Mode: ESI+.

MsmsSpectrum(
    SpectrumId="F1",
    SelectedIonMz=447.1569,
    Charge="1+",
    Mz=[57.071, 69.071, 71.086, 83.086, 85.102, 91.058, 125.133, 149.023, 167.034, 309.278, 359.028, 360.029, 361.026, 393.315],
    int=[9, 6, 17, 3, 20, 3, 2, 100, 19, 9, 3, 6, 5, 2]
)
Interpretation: Likely formula C25H28O5 ([M+K]+, ion C25H28KO5+). This ion alone may not settle the call. (p = 0.83). RT 59.7 min.
Fragment ions: 57.071: C4H9+; 69.071: C5H9+; 71.086: C5H11+; 85.102: C6H13+; 149.023: C8H5O3+; 167.034: C8H7O4+

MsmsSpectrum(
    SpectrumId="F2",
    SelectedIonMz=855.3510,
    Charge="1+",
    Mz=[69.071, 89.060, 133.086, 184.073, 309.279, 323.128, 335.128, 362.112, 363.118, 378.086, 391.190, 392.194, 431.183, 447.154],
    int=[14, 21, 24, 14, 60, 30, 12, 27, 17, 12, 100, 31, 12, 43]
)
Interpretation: Fragments with one fitting formula: 89.060 C4H9O2+, 69.071 C5H9+. Commonly read as 89.060 (polyethylene glycol unit), though other structures fit. RT 58.9 min.

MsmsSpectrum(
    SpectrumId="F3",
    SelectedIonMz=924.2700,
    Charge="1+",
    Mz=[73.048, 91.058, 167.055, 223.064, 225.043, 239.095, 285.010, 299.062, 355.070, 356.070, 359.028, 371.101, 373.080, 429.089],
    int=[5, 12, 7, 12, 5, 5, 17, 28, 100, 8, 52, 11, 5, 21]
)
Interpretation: Reads as siloxane background ion. (p = 0.95). RT 58.7 min.

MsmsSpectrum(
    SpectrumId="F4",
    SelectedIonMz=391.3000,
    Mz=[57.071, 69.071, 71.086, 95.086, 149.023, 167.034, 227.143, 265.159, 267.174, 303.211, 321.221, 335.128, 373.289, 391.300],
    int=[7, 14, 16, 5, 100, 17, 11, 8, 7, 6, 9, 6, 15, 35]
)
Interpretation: Ion formula probably C28H39O+. This ion alone may not settle the call. Much of the strong signal is not assigned to this ion. RT 58.6 min.

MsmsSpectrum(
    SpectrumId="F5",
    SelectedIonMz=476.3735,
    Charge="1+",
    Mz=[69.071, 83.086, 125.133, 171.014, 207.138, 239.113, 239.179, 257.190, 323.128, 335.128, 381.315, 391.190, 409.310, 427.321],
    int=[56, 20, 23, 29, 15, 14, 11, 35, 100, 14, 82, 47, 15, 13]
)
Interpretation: Likely formula C29H46O4 ([M+NH4]+, ion C29H50NO4+). Class: Steroids and steroid derivatives. (p = 0.94). RT 59.1 min.
Fragment ions: 69.071: C5H9+; 83.086: C6H11+; 125.133: C9H17+; 207.138: C13H19O2+; 239.179: C18H23+; 257.190: C18H25O+; 381.315: C27H41O+ (C2H9NO3 lost); 409.310: C28H41O2+ (CH9NO2 lost); 427.321: C28H43O3+ (CH7NO lost)

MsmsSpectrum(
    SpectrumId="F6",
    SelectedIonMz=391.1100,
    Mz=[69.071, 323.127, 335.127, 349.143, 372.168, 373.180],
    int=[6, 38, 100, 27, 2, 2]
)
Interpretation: Fragments with one fitting formula: 69.071 C5H9+. Ranked ion formulas (unconfirmed): C23H20O4P+ 0.62. The first would be C23H19O4P as [M+H]+. RT 59.2 min.

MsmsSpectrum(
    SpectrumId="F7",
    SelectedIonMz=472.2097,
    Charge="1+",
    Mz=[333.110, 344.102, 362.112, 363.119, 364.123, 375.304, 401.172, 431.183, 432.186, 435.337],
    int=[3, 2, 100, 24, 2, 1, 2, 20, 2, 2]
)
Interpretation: Ion formula probably C27H31NNaO5+. This ion alone may not settle the call. (p = 0.64). RT 59.6 min.
Fragment ions: 362.112: C20H19NaO5+•; 431.183: C25H28NaO5+ (C2H3N lost)

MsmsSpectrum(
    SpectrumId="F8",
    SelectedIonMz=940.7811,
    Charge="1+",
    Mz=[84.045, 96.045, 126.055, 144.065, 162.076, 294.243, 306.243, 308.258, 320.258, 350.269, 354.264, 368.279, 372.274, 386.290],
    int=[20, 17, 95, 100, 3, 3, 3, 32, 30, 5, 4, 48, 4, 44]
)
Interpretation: Fragments with one fitting formula: 144.065 C6H10NO3+, 96.045 C5H6NO+, 84.045 C4H6NO+. Commonly read as 84.045 (glutamate or glutamine fragment), though other structures fit. RT 59.1 min.

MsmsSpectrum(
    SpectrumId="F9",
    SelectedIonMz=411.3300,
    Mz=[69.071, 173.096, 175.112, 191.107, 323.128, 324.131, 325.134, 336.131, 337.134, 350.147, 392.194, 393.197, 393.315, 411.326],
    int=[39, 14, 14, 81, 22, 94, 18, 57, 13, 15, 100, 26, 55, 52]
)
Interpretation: Fragments with one fitting formula: 69.071 C5H9+. RT 60.1 min.

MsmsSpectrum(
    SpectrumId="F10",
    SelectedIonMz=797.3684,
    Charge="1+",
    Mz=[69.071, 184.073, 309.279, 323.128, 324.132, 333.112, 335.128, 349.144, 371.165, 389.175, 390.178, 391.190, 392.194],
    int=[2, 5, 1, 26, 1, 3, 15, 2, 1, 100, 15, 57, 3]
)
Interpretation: Ion formula probably C50H53O9+. (p = 0.76). RT 59.9 min.
Fragment ions: 323.128: C20H19O4+; 335.128: C21H19O4+; 389.175: C25H25O4+; 391.190: C25H27O4+

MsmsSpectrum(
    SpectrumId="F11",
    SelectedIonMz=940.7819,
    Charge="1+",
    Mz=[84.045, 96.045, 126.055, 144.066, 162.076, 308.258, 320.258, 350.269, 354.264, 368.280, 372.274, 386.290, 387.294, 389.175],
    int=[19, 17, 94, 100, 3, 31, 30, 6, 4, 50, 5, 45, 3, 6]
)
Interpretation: Fragments with one fitting formula: 144.066 C6H10NO3+, 96.045 C5H6NO+, 84.045 C4H6NO+. Commonly read as 84.045 (glutamate or glutamine fragment), though other structures fit. RT 59.5 min.

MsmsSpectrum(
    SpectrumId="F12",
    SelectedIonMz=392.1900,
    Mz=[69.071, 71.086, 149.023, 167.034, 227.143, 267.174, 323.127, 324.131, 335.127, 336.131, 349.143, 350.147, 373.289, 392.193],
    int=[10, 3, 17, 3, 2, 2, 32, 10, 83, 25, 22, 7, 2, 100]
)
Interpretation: Ion formula probably C21H30NO4S+. This spectrum alone may not be enough to confirm it. RT 58.8 min.

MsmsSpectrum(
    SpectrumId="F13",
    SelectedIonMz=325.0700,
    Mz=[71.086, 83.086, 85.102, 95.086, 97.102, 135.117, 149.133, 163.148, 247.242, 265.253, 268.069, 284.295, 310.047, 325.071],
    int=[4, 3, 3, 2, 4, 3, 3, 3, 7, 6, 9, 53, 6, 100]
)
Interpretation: Fragments with one fitting formula: 97.102 C7H13+, 85.102 C6H13+, 83.086 C6H11+, 71.086 C5H11+. RT 59.8 min.

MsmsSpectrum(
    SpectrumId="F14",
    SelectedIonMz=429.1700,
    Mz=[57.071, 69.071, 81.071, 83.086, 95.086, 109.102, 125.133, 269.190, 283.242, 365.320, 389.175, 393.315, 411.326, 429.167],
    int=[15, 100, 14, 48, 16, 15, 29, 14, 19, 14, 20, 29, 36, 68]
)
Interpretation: Fragments with one fitting formula: 125.133 C9H17+, 109.102 C8H13+, 95.086 C7H11+, 83.086 C6H11+, 81.071 C6H9+, 69.071 C5H9+, 57.071 C4H9+. RT 60.1 min.

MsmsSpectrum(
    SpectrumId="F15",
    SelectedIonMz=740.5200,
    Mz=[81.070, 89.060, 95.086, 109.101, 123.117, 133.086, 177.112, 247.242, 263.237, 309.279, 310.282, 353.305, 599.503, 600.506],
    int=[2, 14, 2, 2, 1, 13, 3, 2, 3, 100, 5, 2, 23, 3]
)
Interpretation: Ion formula probably C41H75NO8P+. A better scan would help confirm this. (p = 0.54). RT 59.9 min.
Fragment ions: 309.279: C20H37O2+; 599.503: C39H67O4+ (C2H8NO4P lost)

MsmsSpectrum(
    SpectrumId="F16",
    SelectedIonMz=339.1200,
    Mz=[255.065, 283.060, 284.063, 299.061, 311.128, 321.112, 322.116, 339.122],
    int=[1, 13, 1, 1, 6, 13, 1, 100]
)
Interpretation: Ranked ion formulas (unconfirmed): C18H20NaO5+ 0.74. The first would be C18H20O5 as [M+Na]+. Assuming C18H20NaO5+: fragments: 321.112 C18H18NaO4+, 311.128 C17H20NaO4+, 283.060 C14H12NaO5+, 255.065 C15H11O4+. RT 59.2 min.

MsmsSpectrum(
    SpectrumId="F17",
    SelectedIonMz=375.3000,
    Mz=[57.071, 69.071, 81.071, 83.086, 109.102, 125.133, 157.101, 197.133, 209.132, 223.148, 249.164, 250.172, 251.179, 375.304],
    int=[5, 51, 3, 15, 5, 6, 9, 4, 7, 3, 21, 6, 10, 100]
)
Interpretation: Fragments with one fitting formula: 157.101 C12H13+, 125.133 C9H17+, 109.102 C8H13+, 83.086 C6H11+, 81.071 C6H9+, 69.071 C5H9+, 57.071 C4H9+. Ranked ion formulas (unconfirmed): C23H39N2O2+ 0.31. RT 59.8 min.

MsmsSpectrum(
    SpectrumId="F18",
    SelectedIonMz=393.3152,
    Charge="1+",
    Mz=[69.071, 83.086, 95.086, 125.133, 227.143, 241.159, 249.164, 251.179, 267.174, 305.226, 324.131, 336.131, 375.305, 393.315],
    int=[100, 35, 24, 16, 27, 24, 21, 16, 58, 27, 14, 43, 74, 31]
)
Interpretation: Ion formula C28H41O+; adduct and structure open. A better scan would help confirm this. (p = 0.93). RT 58.8 min.
Fragment ions: 69.071: C5H9+; 83.086: C6H11+; 95.086: C7H11+; 125.133: C9H17+; 227.143: C16H19O+ (C12H22 lost); 241.159: C17H21O+ (C11H20 lost); 249.164: C19H21+ (C9H20O lost); 251.179: C19H23+ (C9H18O lost); 267.174: C19H23O+ (C9H18 lost); 305.226: C23H29+ (C5H12O lost); 375.305: C28H39+ (H2O lost); 393.315: C28H41O+ precursor

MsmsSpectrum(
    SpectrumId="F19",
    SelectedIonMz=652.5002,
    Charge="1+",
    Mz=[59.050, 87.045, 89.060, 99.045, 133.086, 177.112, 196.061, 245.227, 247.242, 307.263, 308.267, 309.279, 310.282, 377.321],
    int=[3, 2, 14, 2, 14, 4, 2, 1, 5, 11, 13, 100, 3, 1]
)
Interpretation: [M+NH4]+ of C34H66O10; a weak lead is CCCCCCCCC=CCCCCCCCC(=O)OCCOCCOCCOCCOCCOCCOCCOCCO or something close to it. Class: Fatty Acyls. (p = 0.56). RT 58.7 min.
Fragment ions: 247.242: C18H31+; 307.263: C20H35O2+; 309.279: C20H37O2+
Structure candidates for C34H66O10 [M+NH4]+, most likely first: CCCCCCCCC=CCCCCCCCC(=O)OCCOCCOCCOCCOCCOCCOCCOCCO 0.56; none of these 0.44

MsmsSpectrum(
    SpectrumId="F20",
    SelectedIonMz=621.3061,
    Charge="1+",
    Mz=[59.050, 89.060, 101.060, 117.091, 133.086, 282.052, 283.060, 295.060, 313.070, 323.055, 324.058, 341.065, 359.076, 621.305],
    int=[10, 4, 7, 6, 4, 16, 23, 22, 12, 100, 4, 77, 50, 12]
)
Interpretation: Ranked ion formulas (unconfirmed): C36H45O9+ 0.70. The first would be C36H44O9 as [M+H]+. Assuming C36H45O9+: main product ions: 359.076 C18H15O8+, 341.065 C18H13O7+, 323.055 C18H11O6+, 313.070 C17H13O6+, 295.060 C17H11O5+, 283.060 C16H11O5+, 117.091 C6H13O2+, 101.060 C5H9O2+, 59.050 C3H7O+. RT 58.7 min.

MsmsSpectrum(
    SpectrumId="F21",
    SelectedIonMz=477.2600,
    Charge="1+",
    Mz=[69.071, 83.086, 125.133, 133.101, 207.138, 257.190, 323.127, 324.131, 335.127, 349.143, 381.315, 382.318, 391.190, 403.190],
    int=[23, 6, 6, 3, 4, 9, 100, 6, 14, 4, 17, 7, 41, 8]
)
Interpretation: Fragments with one fitting formula: 125.133 C9H17+, 83.086 C6H11+, 69.071 C5H9+. Ranked ion formulas (unconfirmed): C23H42O8P+ 0.28. RT 59.1 min.

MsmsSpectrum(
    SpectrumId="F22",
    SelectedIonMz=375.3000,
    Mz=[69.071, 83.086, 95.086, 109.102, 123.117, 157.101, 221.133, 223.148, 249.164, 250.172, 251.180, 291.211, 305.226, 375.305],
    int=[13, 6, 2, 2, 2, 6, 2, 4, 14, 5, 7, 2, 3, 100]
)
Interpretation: Fragments with one fitting formula: 157.101 C12H13+, 123.117 C9H15+, 109.102 C8H13+, 95.086 C7H11+, 83.086 C6H11+, 69.071 C5H9+. Ranked ion formulas (unconfirmed): C23H39N2O2+ 0.11. RT 58.6 min.

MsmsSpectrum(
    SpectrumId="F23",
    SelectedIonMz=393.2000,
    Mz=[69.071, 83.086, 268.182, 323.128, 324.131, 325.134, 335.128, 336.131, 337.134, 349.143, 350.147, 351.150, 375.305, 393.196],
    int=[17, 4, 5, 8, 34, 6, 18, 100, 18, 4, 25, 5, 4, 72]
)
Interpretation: Ranked ion formulas (unconfirmed): C24H29N2OS+ 0.62. The first would be C24H28N2OS as [M+H]+. Assuming C24H29N2OS+: fragment formulas: 83.086 C6H11+, 69.071 C5H9+. RT 60.1 min.

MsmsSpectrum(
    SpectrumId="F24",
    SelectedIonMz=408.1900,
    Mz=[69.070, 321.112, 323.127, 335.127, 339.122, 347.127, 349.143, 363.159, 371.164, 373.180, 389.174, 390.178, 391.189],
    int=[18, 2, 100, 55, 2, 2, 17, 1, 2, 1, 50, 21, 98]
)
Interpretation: Fragments with one fitting formula: 69.070 C5H9+. Ranked ion formulas (unconfirmed): C23H26N3O4+ 0.14. RT 59.3 min.

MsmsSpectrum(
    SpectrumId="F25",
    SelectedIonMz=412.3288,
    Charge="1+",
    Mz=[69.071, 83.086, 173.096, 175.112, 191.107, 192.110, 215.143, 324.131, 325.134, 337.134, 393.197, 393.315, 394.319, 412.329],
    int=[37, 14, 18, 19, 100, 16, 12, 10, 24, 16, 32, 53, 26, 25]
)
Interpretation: Fragments with one fitting formula: 83.086 C6H11+, 69.071 C5H9+. RT 60.0 min.

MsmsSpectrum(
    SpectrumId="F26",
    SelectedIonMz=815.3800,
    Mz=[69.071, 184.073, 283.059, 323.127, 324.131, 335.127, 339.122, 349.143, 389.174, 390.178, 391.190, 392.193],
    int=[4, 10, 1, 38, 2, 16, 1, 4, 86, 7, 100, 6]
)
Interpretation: Ion formula probably C50H55O10+. This ion alone may not settle the call. (p = 0.65). RT 59.1 min.
Fragment ions: 184.073: C9H12O4+•; 323.127: C20H19O4+; 335.127: C21H19O4+; 389.174: C25H25O4+; 391.190: C25H27O4+

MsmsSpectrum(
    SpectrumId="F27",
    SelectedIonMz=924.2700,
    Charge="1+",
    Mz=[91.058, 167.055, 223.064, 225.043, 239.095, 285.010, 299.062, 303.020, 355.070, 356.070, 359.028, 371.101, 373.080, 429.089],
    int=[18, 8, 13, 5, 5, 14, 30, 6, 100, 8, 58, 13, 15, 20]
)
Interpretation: Reads as siloxane background ion. (p = 0.95). RT 59.3 min.

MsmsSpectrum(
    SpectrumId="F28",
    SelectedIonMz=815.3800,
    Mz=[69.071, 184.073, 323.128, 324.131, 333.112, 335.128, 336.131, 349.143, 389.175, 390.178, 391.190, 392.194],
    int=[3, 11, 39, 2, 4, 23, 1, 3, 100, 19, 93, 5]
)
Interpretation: Ion formula probably C50H55O10+. This ion alone may not settle the call. (p = 0.64). RT 59.9 min.
Fragment ions: 184.073: C9H12O4+•; 323.128: C20H19O4+; 335.128: C21H19O4+; 389.175: C25H25O4+; 391.190: C25H27O4+

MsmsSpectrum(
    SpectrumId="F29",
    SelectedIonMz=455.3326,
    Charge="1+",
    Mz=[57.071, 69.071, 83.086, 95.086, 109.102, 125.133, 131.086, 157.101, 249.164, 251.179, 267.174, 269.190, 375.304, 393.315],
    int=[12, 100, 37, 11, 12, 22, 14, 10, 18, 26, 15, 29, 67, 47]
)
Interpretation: Fragments with one fitting formula: 157.101 C12H13+, 131.086 C10H11+, 125.133 C9H17+, 109.102 C8H13+, 95.086 C7H11+, 83.086 C6H11+, 69.071 C5H9+, 57.071 C4H9+. Ranked ion formulas (unconfirmed): C33H43O+ 0.40. RT 58.8 min.

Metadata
Source: Aspergillus nidulans
Mass spectrometer: Q Exactive
Preparation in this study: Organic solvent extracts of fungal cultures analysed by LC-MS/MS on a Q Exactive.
Study design: Aspergillus nidulans wild type is compared with a strain in which the histone deacetylase RpdA is knocked down, to see how HDAC loss changes the secondary metabolome. Three biological replicates of each strain were extracted with organic solvent.
Genotype: wild type
Extract: organic solvent extract
Strain: FGSC A4
Data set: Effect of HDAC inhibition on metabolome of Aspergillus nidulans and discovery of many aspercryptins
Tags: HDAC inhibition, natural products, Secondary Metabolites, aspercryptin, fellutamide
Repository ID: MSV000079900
